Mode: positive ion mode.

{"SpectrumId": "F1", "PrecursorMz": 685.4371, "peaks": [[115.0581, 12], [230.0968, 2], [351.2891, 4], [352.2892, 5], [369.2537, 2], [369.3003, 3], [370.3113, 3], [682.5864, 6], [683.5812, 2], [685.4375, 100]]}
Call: Ion formula C42H63NaO4P+; adduct and structure open. This ion alone may not settle the call. Retention time: 426 s.

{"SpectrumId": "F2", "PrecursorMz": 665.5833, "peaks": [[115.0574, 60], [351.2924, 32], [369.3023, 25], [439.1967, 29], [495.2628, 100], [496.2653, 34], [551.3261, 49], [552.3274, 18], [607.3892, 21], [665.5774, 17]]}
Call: Tentative composition C40H77N2O5+. This spectrum alone may not be enough to confirm it. Some main peaks are unassigned, so the spectrum may be mixed. Retention time: 427 s.

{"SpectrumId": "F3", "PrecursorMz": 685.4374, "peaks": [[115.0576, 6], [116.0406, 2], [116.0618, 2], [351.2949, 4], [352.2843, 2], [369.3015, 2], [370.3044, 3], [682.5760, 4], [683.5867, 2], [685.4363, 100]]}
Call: Tentative composition C42H63NaO4P+. This ion alone may not settle the call. Retention time: 428 s.

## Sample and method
Species: Staphylococcus sp.
Instrument: impact HD
Study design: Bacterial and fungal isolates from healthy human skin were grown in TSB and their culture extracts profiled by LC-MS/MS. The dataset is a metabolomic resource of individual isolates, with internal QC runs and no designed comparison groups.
Medium: TSB
Material: culture extract of skin isolate
Setting: human skin isolate
Extract: SPE HLB, 100% MeOH elution
Dataset: Human Skin Microbiome Isolates
